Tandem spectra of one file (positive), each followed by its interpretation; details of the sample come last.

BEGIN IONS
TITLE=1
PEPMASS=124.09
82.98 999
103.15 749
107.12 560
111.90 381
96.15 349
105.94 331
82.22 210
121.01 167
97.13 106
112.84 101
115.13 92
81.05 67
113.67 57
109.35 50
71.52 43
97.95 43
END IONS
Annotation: Best ion formula, uncertain: C6H10N3+. This spectrum alone may not be enough to confirm it. RT = 31.8 min CE 35.

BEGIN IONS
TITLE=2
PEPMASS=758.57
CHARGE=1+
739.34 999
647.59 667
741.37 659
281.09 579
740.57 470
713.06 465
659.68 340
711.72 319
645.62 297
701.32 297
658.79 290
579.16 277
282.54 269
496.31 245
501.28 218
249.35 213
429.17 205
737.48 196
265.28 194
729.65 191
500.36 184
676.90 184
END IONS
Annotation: Best ion formula, uncertain: C42H81NO8P+. This spectrum alone may not be enough to confirm it. RT = 31.8 min CE 35.

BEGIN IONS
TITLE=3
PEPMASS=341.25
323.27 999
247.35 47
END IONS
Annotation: Best ion formula, uncertain: C23H33O2+. This spectrum alone may not be enough to confirm it. RT = 31.8 min CE 35.

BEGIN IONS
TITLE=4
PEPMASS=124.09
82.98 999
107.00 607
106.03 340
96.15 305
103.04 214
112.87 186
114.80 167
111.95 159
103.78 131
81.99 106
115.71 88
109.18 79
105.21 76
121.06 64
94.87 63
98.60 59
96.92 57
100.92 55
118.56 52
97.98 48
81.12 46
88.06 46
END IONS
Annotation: Best ion formula, uncertain: C6H10N3+. This spectrum alone may not be enough to confirm it. RT = 31.7 min CE 35.

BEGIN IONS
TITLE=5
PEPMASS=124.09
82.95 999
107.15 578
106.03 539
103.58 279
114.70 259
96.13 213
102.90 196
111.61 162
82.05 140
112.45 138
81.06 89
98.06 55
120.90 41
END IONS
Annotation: Best ion formula, uncertain: C6H10N3+. This spectrum alone may not be enough to confirm it. RT = 31.7 min CE 35.

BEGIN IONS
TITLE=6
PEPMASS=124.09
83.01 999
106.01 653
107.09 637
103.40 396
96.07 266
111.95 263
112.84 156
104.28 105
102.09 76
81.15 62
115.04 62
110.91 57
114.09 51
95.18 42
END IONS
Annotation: Best ion formula, uncertain: C6H10N3+. This spectrum alone may not be enough to confirm it. RT = 31.5 min CE 35.

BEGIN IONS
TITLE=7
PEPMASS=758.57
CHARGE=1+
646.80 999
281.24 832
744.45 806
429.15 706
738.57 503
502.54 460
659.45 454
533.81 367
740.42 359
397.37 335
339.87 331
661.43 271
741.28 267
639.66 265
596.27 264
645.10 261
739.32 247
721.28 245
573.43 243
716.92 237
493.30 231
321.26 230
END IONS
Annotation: Best ion formula, uncertain: C42H81NO8P+. This spectrum alone may not be enough to confirm it. RT = 31.4 min CE 35.

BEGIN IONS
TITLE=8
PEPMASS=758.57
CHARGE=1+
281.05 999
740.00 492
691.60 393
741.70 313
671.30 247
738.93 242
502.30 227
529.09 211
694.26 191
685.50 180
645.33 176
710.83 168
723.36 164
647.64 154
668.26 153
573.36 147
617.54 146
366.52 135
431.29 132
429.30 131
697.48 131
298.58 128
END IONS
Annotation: Best ion formula, uncertain: C42H81NO8P+. This spectrum alone may not be enough to confirm it. RT = 31.5 min CE 35.

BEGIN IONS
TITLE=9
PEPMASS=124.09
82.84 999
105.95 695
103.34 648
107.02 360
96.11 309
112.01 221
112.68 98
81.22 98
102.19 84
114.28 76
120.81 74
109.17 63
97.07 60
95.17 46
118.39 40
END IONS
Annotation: Best ion formula, uncertain: C6H10N3+. This spectrum alone may not be enough to confirm it. RT = 31.6 min CE 35.

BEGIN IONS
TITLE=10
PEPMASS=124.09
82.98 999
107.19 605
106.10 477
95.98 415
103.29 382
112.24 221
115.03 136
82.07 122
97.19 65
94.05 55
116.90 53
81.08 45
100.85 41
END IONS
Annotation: Best ion formula, uncertain: C6H10N3+. This spectrum alone may not be enough to confirm it. RT = 31.5 min CE 35.

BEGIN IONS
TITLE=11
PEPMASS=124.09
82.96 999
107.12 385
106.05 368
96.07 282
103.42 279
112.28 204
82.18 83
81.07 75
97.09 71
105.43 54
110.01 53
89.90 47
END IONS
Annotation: Best ion formula, uncertain: C6H10N3+. This spectrum alone may not be enough to confirm it. RT = 31.3 min CE 35.

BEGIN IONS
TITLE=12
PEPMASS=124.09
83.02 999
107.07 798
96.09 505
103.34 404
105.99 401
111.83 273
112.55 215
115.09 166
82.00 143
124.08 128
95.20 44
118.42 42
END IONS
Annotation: Best ion formula, uncertain: C6H10N3+. This spectrum alone may not be enough to confirm it. RT = 31.7 min CE 35.

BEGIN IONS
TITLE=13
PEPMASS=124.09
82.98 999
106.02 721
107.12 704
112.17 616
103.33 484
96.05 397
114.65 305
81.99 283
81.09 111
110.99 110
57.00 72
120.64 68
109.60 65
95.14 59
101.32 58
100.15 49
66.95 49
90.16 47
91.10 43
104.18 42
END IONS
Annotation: Best ion formula, uncertain: C6H10N3+. This spectrum alone may not be enough to confirm it. RT = 31.8 min CE 35.

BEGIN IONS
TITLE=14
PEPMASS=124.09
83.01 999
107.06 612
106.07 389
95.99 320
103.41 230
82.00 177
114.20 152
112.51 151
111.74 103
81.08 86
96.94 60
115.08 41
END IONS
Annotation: Best ion formula, uncertain: C6H10N3+. This spectrum alone may not be enough to confirm it. RT = 31.6 min CE 35.

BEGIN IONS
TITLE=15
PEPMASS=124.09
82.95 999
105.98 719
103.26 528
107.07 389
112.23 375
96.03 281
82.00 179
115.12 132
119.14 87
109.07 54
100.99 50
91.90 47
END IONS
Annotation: Best ion formula, uncertain: C6H10N3+. This spectrum alone may not be enough to confirm it. RT = 31.4 min CE 35.

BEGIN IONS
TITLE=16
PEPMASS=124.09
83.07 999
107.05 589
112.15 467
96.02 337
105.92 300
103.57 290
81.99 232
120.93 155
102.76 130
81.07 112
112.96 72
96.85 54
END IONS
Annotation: Best ion formula, uncertain: C6H10N3+. This spectrum alone may not be enough to confirm it. RT = 31.4 min CE 35.

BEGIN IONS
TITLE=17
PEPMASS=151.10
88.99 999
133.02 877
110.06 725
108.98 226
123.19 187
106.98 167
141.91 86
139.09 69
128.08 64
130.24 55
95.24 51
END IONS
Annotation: Best ion formula, uncertain: C6H15O4+. This spectrum alone may not be enough to confirm it. RT = 31.3 min CE 35.

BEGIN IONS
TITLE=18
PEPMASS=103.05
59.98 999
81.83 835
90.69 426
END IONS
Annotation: Best ion formula, uncertain: C3H7N2O2+. This spectrum alone may not be enough to confirm it. RT = 31.6 min CE 35.

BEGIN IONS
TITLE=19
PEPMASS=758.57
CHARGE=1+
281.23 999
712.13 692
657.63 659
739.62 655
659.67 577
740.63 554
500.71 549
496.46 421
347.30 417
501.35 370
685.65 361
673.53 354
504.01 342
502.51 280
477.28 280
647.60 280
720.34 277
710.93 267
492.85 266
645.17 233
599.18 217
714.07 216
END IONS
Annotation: Best ion formula, uncertain: C42H81NO8P+. This spectrum alone may not be enough to confirm it. RT = 31.7 min CE 35.

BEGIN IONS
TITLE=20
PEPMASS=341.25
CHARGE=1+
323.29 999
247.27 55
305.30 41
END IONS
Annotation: Best ion formula, uncertain: C23H33O2+. This spectrum alone may not be enough to confirm it. RT = 31.5 min CE 35.

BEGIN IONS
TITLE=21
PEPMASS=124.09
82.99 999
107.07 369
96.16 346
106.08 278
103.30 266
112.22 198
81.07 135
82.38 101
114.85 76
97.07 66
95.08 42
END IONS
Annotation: Best ion formula, uncertain: C6H10N3+. This spectrum alone may not be enough to confirm it. RT = 31.3 min CE 35.

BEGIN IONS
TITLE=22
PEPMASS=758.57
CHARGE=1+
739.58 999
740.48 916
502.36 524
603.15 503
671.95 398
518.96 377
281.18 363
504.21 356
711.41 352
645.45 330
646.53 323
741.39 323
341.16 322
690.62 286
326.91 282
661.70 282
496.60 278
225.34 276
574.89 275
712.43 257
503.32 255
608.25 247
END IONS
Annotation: Best ion formula, uncertain: C42H81NO8P+. This spectrum alone may not be enough to confirm it. RT = 31.8 min CE 35.

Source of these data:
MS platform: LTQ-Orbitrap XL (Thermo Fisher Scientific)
Sample: a blank or control run
Data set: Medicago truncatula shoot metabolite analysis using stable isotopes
